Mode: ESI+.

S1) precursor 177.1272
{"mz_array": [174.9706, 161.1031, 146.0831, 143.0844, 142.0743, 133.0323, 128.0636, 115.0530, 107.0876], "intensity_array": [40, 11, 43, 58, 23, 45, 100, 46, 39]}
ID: Tentative composition C12H17O+. Much of the strong signal is not assigned to this ion. It comes off at 359 s.

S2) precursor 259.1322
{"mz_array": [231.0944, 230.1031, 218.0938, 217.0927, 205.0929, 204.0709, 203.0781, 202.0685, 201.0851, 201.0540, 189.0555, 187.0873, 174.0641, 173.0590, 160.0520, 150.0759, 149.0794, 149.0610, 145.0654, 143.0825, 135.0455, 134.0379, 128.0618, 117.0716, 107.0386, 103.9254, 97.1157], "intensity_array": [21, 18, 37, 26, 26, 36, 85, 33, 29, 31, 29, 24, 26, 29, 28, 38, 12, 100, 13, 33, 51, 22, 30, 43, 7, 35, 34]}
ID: [M+H]+ of C16H18O3, probably 2-methoxy-5-methyl-3-(2-methylbut-3-en-2-yl)chromen-4-one, C=CC(C)(C)c1c(OC)oc2cccc(C)c2c1=O. Much of the strong signal is not assigned to this ion. It comes off at 368 s.

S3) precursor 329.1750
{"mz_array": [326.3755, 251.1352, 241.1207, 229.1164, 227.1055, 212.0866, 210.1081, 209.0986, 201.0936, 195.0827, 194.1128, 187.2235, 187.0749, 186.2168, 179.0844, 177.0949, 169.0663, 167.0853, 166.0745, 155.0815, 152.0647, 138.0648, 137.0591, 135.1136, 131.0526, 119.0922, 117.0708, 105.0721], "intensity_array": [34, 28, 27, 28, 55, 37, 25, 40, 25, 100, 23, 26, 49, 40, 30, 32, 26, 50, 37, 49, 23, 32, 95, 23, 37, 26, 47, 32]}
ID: Ion C20H25O4+, likely [M+H]+ of C20H24O4; structure open. Much of the strong signal is not assigned to this ion. It comes off at 371 s.

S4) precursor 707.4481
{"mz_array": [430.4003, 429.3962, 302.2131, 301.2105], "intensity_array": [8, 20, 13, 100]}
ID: Ranked ion formulas (unconfirmed): C36H68O11P+ (score 0.14, explains 93%). It comes off at 376 s.

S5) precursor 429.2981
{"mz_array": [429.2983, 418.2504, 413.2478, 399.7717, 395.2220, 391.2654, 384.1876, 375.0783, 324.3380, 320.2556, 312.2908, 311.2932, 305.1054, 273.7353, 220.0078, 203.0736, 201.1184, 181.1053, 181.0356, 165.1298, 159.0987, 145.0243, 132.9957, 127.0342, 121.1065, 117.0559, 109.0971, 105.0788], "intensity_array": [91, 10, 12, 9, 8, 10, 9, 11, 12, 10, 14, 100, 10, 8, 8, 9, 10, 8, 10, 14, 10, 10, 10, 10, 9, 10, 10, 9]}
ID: Fragments with one fitting formula: 165.1298 C11H17O+. It comes off at 379 s.

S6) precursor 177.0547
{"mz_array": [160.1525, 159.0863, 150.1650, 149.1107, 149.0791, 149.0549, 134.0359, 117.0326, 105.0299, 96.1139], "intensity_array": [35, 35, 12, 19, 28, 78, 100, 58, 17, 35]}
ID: Ion C10H9O3+, likely [M+H]+ of C10H8O3; structure open. Much of the strong signal is not assigned to this ion. It comes off at 381 s.

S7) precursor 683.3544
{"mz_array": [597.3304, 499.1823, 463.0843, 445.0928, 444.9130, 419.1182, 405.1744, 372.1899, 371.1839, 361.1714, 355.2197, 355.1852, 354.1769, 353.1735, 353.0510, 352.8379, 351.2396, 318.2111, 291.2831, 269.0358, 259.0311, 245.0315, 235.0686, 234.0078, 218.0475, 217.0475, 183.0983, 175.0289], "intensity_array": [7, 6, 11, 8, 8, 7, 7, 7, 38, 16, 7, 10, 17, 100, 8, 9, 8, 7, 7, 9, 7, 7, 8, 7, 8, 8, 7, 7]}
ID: Ion C40H52NaO8+, likely [2M+Na]+ of C20H26O4; structure open. This ion alone may not settle the call. Estimated probability 0.88. It comes off at 382 s.
Peaks: m/z 445.0928 C23H18NaO8+ | m/z 419.1182 C24H19O7+ | m/z 405.1744 C25H25O5+ | m/z 355.1852 C20H28NaO4+ | m/z 351.2396 C17H35O7+ | m/z 245.0315 C9H9O8+ | m/z 217.0475 C10H10NaO4+ | m/z 183.0983 C8H16NaO3+

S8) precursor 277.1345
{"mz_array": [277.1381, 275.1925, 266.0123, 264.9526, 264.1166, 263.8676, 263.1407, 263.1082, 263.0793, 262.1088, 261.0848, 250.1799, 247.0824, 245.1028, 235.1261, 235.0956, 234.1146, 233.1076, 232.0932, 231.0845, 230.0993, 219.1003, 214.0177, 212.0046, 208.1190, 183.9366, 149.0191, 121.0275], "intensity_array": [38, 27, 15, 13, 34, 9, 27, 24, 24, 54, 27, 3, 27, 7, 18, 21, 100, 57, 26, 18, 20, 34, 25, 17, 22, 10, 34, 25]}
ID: Composition C18H17N2O+; not identified further. Much of the strong signal is not assigned to this ion. It comes off at 391 s.

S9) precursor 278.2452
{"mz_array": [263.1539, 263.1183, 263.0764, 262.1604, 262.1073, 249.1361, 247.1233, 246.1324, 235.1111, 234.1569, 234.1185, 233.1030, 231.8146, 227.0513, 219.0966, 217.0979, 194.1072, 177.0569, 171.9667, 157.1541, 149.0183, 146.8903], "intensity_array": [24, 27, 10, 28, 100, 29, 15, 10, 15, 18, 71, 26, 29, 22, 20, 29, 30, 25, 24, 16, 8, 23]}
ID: Tentative composition C16H33NNaO+. This ion alone may not settle the call. Much of the strong signal is not assigned to this ion. It comes off at 422 s.

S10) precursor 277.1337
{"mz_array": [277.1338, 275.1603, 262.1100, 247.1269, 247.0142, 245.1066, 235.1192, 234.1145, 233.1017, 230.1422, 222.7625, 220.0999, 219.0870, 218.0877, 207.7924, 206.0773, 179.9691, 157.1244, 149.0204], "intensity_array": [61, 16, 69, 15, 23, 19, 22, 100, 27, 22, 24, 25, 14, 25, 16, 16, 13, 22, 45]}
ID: Composition C18H17N2O+; not identified further. It comes off at 439 s.

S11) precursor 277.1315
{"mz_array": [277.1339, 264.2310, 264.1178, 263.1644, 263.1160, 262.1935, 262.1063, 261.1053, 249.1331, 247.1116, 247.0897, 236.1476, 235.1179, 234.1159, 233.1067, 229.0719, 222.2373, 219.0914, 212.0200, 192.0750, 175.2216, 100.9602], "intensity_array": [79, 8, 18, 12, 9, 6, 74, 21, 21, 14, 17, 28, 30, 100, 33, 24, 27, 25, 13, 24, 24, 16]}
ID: Composition C18H17N2O+; not identified further. It comes off at 551 s.

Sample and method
Instrument: maXis
Material: natural product library compound MLS000736760
Run type: standard
Method: Bruker maXis qTOF, positive ESI, C18 reversed phase LC-MS/MS
Project: NIH Natural Products Library
